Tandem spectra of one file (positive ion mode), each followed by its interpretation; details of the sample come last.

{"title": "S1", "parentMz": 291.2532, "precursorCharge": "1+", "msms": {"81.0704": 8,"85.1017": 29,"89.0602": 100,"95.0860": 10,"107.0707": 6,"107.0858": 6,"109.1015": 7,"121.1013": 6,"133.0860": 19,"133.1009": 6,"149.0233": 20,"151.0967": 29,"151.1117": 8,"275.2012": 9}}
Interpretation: Ion C16H35O4+, likely [M+H]+ of C16H34O4; structure open. Class: Organooxygen compounds. A better scan would help confirm this. RT = 5.3 min.
Possible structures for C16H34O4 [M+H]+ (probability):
0.20 2-[2-(2-decoxyethoxy)ethoxy]ethanol, CCCCCCCCCCOCCOCCOCCO
0.03 2-[2-(2-decan-2-yloxyethoxy)ethoxy]ethanol, CCCCCCCCC(C)OCCOCCOCCO
0.77 not listed
Peak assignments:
m/z 151.1117 C10H15O+
m/z 151.0967 C6H15O4+
m/z 109.1015 C8H13+
m/z 107.0858 C8H11+
m/z 107.0707 C4H11O3+
m/z 95.0860 C7H11+
m/z 85.1017 C6H13+
m/z 81.0704 C6H9+

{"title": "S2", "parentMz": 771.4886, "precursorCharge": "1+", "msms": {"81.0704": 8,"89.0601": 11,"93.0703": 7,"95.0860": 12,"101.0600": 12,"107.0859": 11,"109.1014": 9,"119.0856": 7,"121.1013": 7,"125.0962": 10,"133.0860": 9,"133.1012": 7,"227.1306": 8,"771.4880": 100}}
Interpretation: Tentative composition C39H72NaO13+. This ion alone may not settle the call. RT = 5.4 min.
Peak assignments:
m/z 771.4880 precursor
m/z 119.0856 C9H11+
m/z 109.1014 C8H13+
m/z 107.0859 C8H11+
m/z 101.0600 C5H9O2+
m/z 95.0860 C7H11+
m/z 93.0703 C7H9+
m/z 89.0601 C4H9O2+
m/z 81.0704 C6H9+

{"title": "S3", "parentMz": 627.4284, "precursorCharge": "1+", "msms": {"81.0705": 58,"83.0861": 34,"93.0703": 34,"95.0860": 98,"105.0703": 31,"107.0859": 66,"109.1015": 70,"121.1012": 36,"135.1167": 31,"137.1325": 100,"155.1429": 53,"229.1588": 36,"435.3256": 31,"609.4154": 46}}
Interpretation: Tentative composition C38H59O7+. RT = 5.5 min.
Peak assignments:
m/z 609.4154 C38H57O6+ (H2O lost)
m/z 435.3256 C30H43O2+
m/z 229.1588 C16H21O+
m/z 155.1429 C10H19O+
m/z 137.1325 C10H17+
m/z 135.1167 C10H15+
m/z 109.1015 C8H13+
m/z 107.0859 C8H11+
m/z 105.0703 C8H9+
m/z 95.0860 C7H11+
m/z 93.0703 C7H9+
m/z 83.0861 C6H11+
m/z 81.0705 C6H9+

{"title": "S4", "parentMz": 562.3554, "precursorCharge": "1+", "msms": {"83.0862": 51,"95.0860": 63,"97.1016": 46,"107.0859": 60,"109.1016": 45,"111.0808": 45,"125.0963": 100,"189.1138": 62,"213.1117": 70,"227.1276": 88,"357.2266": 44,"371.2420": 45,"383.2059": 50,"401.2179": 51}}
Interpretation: Tentative composition C28H52NO10+. RT = 5.3 min.
Peak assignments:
m/z 401.2179 C20H33O8+
m/z 371.2420 C20H35O6+
m/z 357.2266 C19H33O6+
m/z 227.1276 C12H19O4+
m/z 213.1117 C11H17O4+
m/z 111.0808 C7H11O+
m/z 109.1016 C8H13+
m/z 107.0859 C8H11+
m/z 97.1016 C7H13+
m/z 95.0860 C7H11+
m/z 83.0862 C6H11+

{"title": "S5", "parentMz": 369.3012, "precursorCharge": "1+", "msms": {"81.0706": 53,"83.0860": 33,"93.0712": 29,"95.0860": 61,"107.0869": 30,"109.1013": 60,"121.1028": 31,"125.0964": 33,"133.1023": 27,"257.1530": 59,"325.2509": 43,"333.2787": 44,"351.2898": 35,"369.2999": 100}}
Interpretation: Small ions: 109.1013 C8H13+, 95.0860 C7H11+, 83.0860 C6H11+, 81.0706 C6H9+. RT = 5.8 min

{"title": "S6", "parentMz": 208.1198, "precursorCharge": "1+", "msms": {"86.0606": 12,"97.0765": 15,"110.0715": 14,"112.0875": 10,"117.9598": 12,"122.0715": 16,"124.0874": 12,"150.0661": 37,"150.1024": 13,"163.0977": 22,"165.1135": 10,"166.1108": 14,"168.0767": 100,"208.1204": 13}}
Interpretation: Tentative composition C9H14N5O+. This ion alone may not settle the call. RT = 6.2 min.
Peak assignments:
m/z 208.1204 precursor
m/z 165.1135 C8H13N4+ (HNCO lost)
m/z 163.0977 C8H11N4+ (CH3NO lost)
m/z 150.1024 C8H12N3+ (CH2N2O lost)
m/z 150.0661 C7H8N3O+ (C2H6N2 lost)
m/z 124.0874 C6H10N3+ (C3H4N2O lost)
m/z 122.0715 C6H8N3+ (C3H6N2O lost)
m/z 112.0875 C5H10N3+ (C4H4N2O lost)
m/z 110.0715 C5H8N3+ (C4H6N2O lost)
m/z 97.0765 C5H9N2+
m/z 86.0606 C4H8NO+

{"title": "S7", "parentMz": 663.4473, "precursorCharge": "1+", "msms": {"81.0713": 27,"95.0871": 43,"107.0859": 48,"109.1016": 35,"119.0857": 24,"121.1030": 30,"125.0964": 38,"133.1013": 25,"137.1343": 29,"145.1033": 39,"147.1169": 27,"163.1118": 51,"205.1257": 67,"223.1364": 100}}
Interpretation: Small ions: 163.1118 C11H15O+, 147.1169 C11H15+, 119.0857 C9H11+, 109.1016 C8H13+, 107.0859 C8H11+. RT = 5.4 min

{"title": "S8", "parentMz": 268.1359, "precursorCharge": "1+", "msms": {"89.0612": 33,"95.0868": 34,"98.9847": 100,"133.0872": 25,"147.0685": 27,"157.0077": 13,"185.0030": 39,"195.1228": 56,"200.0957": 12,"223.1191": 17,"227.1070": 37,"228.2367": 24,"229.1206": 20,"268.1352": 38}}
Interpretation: No confident match or formula. RT = 6.9 min

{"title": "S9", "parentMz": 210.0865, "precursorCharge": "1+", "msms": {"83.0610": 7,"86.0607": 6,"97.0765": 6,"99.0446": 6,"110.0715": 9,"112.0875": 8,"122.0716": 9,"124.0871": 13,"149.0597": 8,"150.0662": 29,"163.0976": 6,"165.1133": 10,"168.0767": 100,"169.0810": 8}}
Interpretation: Tentative composition C9H12N3O3+. RT = 6.9 min.
Peak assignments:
m/z 168.0767 C7H10N3O2+ (C2H2O lost)
m/z 150.0662 C7H8N3O+ (C2H4O2 lost)
m/z 124.0871 C6H10N3+ (C3H2O3 lost)
m/z 122.0716 C6H8N3+ (C3H4O3 lost)
m/z 112.0875 C5H10N3+ (C4H2O3 lost)
m/z 110.0715 C5H8N3+
m/z 99.0446 C5H7O2+
m/z 97.0765 C5H9N2+
m/z 86.0607 C4H8NO+
m/z 83.0610 C4H7N2+

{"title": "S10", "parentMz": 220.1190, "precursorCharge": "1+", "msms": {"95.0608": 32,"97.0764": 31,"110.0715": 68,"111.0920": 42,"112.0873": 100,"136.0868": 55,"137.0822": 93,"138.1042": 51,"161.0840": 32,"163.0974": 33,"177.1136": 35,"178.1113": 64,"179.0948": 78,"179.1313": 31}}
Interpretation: Tentative composition C10H14N5O+. RT = 6.8 min.
Peak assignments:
m/z 163.0974 C8H11N4+ (C2H3NO lost)
m/z 137.0822 C6H9N4+ (C4H5NO lost)
m/z 136.0868 C7H10N3+ (C3H4N2O lost)
m/z 112.0873 C5H10N3+
m/z 111.0920 C6H11N2+
m/z 110.0715 C5H8N3+
m/z 97.0764 C5H9N2+
m/z 95.0608 C5H7N2+

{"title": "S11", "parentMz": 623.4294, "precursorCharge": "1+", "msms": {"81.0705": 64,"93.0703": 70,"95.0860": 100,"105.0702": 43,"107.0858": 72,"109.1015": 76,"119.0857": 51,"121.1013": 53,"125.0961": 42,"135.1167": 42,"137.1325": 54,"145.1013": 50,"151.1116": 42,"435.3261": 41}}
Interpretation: Ion formula C39H59O6+; adduct and structure open. A better scan would help confirm this. RT = 5.6 min.
Peak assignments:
m/z 435.3261 C30H43O2+
m/z 151.1116 C10H15O+
m/z 145.1013 C11H13+
m/z 137.1325 C10H17+
m/z 135.1167 C10H15+
m/z 119.0857 C9H11+
m/z 109.1015 C8H13+
m/z 107.0858 C8H11+
m/z 105.0702 C8H9+
m/z 95.0860 C7H11+
m/z 93.0703 C7H9+
m/z 81.0705 C6H9+

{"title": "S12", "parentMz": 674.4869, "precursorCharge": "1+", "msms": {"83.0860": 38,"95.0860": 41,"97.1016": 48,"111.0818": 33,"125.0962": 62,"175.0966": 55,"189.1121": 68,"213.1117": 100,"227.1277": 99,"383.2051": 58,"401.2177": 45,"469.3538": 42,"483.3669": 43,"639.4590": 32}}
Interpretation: Tentative composition C36H68NO10+. RT = 5.9 min.
Peak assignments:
m/z 483.3669 C28H51O6+
m/z 469.3538 C27H49O6+
m/z 401.2177 C20H33O8+
m/z 227.1277 C12H19O4+
m/z 213.1117 C11H17O4+
m/z 189.1121 C9H17O4+
m/z 175.0966 C8H15O4+
m/z 97.1016 C7H13+
m/z 95.0860 C7H11+
m/z 83.0860 C6H11+

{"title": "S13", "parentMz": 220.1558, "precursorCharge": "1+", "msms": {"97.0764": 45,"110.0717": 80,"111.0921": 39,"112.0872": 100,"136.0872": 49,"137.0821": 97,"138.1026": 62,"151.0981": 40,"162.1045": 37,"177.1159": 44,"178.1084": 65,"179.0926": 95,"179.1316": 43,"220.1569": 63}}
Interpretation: Tentative composition C11H18N5+. RT = 6.6 min.
Peak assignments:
m/z 220.1569 precursor
m/z 178.1084 C8H12N5+ (C3H6 lost)
m/z 151.0981 C7H11N4+ (C4H7N lost)
m/z 138.1026 C7H12N3+ (C4H6N2 lost)
m/z 137.0821 C6H9N4+ (C5H9N lost)
m/z 136.0872 C7H10N3+ (C4H8N2 lost)
m/z 112.0872 C5H10N3+
m/z 111.0921 C6H11N2+
m/z 110.0717 C5H8N3+
m/z 97.0764 C5H9N2+

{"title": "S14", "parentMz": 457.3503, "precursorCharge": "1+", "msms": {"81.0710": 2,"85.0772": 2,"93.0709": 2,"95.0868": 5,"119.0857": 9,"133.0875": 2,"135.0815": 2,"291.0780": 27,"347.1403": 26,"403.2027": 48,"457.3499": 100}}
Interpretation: Ion formula C24H50NaO6+; adduct and structure open. This ion alone may not settle the call. Some main peaks are unassigned, so the spectrum may be mixed. RT = 6.0 min

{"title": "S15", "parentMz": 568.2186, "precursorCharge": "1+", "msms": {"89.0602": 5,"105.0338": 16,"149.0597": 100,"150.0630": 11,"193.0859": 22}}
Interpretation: Ion C30H34NO10+, likely [M+NH4]+ of C30H30O10; structure open. RT = 5.3 min.
Possible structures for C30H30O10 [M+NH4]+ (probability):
0.18 O=C(OCCOCCOC(=O)c1ccccc1C(=O)OCCOCCOC(=O)c1ccccc1)c1ccccc1 (in silico)
0.82 not listed
Peak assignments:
m/z 193.0859 C11H13O3+
m/z 149.0597 C9H9O2+
m/z 105.0338 C7H5O+
m/z 89.0602 C4H9O2+

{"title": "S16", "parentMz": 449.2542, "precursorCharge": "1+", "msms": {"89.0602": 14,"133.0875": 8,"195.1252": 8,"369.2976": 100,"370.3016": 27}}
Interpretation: [M+Na]+ of C20H42O7S; a weak lead is 2-[2-(2-tetradecoxyethoxy)ethoxy]ethyl hydrogen sulfate, CCCCCCCCCCCCCCOCCOCCOCCOS(=O)(=O)O or something close to it. Class: Organic sulfuric acids and derivatives. This ion alone may not settle the call. RT = 6.0 min.
Peak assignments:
m/z 369.2976 C20H42NaO4+ (SO3 lost)
m/z 89.0602 C4H9O2+

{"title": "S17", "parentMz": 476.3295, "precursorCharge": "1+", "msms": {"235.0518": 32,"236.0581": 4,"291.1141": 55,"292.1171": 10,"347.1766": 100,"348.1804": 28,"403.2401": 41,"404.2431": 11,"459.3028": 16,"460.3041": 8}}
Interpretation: [M+NH4]+ of C28H43O3P; best candidate, uncertain: bis(2,4-ditert-butylphenyl) hydrogen phosphite, CC(C)(C)c1ccc(OP(O)Oc2ccc(C(C)(C)C)cc2C(C)(C)C)c(C(C)(C)C)c1. Class: Benzene and substituted derivatives. RT = 6.1 min.
Possible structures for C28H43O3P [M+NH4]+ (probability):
0.59 bis(2,4-ditert-butylphenyl) hydrogen phosphite, CC(C)(C)c1ccc(OP(O)Oc2ccc(C(C)(C)C)cc2C(C)(C)C)c(C(C)(C)C)c1
0.41 not listed
Peak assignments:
m/z 459.3028 C28H44O3P+ (NH3 lost)
m/z 403.2401 C24H36O3P+ (C4H11N lost)
m/z 347.1766 C20H28O3P+
m/z 291.1141 C16H20O3P+
m/z 235.0518 C12H12O3P+

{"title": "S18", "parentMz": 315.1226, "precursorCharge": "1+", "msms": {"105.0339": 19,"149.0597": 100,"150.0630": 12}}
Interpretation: Likely Diethylene glycol dibenzoate, O=C(OCCOCCOC(=O)c1ccccc1)c1ccccc1 or a close isomer (C18H18O5, [M+H]+). RT = 5.8 min.
Possible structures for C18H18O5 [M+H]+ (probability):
0.42 Diethylene glycol dibenzoate, O=C(OCCOCCOC(=O)c1ccccc1)c1ccccc1
0.58 not listed
Peak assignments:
m/z 149.0597 C9H9O2+
m/z 105.0339 C7H5O+

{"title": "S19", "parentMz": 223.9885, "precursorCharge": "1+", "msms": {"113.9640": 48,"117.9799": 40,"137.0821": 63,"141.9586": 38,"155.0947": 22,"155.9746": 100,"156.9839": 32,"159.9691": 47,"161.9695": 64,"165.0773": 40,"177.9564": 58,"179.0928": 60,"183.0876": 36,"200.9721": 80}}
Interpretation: Likely inorganic or metal-containing ion. A better scan would help confirm this. RT = 6.9 min

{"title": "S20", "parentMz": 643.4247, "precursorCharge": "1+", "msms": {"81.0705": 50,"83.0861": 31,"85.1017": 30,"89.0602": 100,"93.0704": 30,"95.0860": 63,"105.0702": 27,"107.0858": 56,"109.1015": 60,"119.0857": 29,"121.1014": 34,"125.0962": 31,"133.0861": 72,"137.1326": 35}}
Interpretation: Ranked ion formulas (unconfirmed): C31H63O13+ 0.68. The first would be C31H62O13 as [M+H]+. Assuming C31H63O13+: fragment formulas: 137.1326 C10H17+, 119.0857 C9H11+, 109.1015 C8H13+, 107.0858 C8H11+, 105.0702 C8H9+, 95.0860 C7H11+, 93.0704 C7H9+, 89.0602 C4H9O2+, 85.1017 C6H13+, 83.0861 C6H11+, 81.0705 C6H9+. RT = 5.4 min

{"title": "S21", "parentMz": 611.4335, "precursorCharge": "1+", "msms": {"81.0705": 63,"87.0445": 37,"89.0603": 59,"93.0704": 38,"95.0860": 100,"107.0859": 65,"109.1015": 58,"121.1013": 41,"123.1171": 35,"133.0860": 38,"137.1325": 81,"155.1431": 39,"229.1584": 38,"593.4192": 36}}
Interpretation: Tentative composition C38H59O6+. RT = 5.6 min.
Peak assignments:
m/z 593.4192 C38H57O5+ (H2O lost)
m/z 229.1584 C16H21O+
m/z 155.1431 C10H19O+
m/z 137.1325 C10H17+
m/z 123.1171 C9H15+
m/z 109.1015 C8H13+
m/z 107.0859 C8H11+
m/z 95.0860 C7H11+
m/z 93.0704 C7H9+
m/z 87.0445 C4H7O2+
m/z 81.0705 C6H9+

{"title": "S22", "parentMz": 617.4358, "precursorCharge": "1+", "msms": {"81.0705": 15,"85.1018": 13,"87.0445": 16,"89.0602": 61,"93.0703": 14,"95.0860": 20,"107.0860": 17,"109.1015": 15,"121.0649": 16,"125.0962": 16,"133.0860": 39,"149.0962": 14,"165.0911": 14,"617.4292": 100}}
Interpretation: Small ions: 121.0649 C8H9O+, 109.1015 C8H13+, 107.0860 C8H11+, 95.0860 C7H11+, 93.0703 C7H9+, 89.0602 C4H9O2+, 87.0445 C4H7O2+, 85.1018 C6H13+, 81.0705 C6H9+. Possible markers: 89.0602 (polyethylene glycol unit). Ranked ion formulas (unconfirmed): C32H61N2O9+ 0.08. RT = 5.4 min

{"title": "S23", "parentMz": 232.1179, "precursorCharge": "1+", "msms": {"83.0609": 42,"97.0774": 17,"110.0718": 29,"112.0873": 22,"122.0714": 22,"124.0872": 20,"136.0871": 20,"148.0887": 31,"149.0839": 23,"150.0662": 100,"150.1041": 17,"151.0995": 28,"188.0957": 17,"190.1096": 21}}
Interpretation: Small ions: 136.0871 C7H10N3+, 124.0872 C6H10N3+, 122.0714 C6H8N3+, 112.0873 C5H10N3+, 83.0609 C4H7N2+. RT = 6.8 min

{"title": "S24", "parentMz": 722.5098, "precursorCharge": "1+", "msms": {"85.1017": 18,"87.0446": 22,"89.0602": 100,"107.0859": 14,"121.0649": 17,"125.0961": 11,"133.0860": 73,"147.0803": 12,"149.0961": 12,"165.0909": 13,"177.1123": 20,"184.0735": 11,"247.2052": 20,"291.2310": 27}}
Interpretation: Small ions: 121.0649 C8H9O+, 107.0859 C8H11+, 89.0602 C4H9O2+, 87.0446 C4H7O2+, 85.1017 C6H13+. Possible markers: 89.0602 (polyethylene glycol unit). RT = 5.4 min

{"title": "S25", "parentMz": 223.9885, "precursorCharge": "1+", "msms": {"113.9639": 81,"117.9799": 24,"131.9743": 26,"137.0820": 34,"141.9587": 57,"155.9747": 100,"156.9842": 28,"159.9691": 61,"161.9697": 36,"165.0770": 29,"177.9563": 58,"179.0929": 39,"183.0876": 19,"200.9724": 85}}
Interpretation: Likely inorganic or metal-containing ion. RT = 6.3 min

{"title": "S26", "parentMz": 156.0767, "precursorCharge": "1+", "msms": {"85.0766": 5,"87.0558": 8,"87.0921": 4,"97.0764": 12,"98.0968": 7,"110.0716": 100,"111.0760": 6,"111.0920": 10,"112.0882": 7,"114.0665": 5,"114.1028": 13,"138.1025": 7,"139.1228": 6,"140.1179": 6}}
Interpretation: [M+H]+ of C6H9N3O2; best candidate, uncertain: histidine, NC(Cc1c[nH]cn1)C(=O)O. RT = 6.9 min.
Possible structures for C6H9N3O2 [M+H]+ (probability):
0.54 histidine, NC(Cc1c[nH]cn1)C(=O)O
0.46 not listed
Peak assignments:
m/z 114.0665 C4H8N3O+ (C2H2O lost)
m/z 110.0716 C5H8N3+ (CH2O2 lost)
m/z 97.0764 C5H9N2+ (CHNO2 lost)
m/z 87.0558 C3H7N2O+ (C3H3NO lost)
m/z 85.0766 C4H9N2+ (C2HNO2 lost)

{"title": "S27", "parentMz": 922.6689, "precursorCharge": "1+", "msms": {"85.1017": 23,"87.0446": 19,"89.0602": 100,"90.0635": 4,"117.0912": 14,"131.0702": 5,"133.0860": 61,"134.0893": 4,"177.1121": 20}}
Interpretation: Ion C45H96NO17+, likely [M+NH4]+ of C45H92O17; structure open. Class: Organooxygen compounds. RT = 5.5 min.
Possible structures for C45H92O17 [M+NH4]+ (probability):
0.17 CCCCCCCCCCOCC(C)OCC(C)OCC(C)OCCOCCOCCOCCOCCOCCOCCOCCOCCOCCOCCOCCOCCO (in silico)
0.83 not listed
Peak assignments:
m/z 177.1121 C8H17O4+
m/z 131.0702 C6H11O3+
m/z 117.0912 C6H13O2+
m/z 89.0602 C4H9O2+
m/z 87.0446 C4H7O2+
m/z 85.1017 C6H13+

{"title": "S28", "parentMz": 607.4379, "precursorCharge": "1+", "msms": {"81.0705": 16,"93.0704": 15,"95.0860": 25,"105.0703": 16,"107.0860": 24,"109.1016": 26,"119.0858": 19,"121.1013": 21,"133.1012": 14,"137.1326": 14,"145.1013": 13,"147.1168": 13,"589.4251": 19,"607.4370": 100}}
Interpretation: Small ions: 147.1168 C11H15+, 145.1013 C11H13+, 137.1326 C10H17+, 119.0858 C9H11+, 109.1016 C8H13+, 107.0860 C8H11+, 105.0703 C8H9+, 95.0860 C7H11+, 93.0704 C7H9+, 81.0705 C6H9+. RT = 5.7 min

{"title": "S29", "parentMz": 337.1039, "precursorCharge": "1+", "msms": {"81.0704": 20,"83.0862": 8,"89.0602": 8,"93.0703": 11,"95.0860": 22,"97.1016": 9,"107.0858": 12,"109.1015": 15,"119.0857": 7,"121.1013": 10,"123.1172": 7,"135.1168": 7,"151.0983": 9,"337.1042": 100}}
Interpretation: Ion C18H18NaO5+, likely [M+Na]+ of C18H18O5; structure open. RT = 5.4 min.
Peak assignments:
m/z 337.1042 precursor
m/z 135.1168 C10H15+
m/z 119.0857 C9H11+
m/z 109.1015 C8H13+
m/z 107.0858 C8H11+
m/z 97.1016 C7H13+
m/z 95.0860 C7H11+
m/z 93.0703 C7H9+
m/z 83.0862 C6H11+
m/z 81.0704 C6H9+

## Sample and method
Source given for the study: environmental samples
Acquired on: Q Exactive
Preparation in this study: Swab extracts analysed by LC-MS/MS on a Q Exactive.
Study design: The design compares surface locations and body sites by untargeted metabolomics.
Run details: area: Driver; material: car surface swab
Title: MS Human habitat Group 3
MassIVE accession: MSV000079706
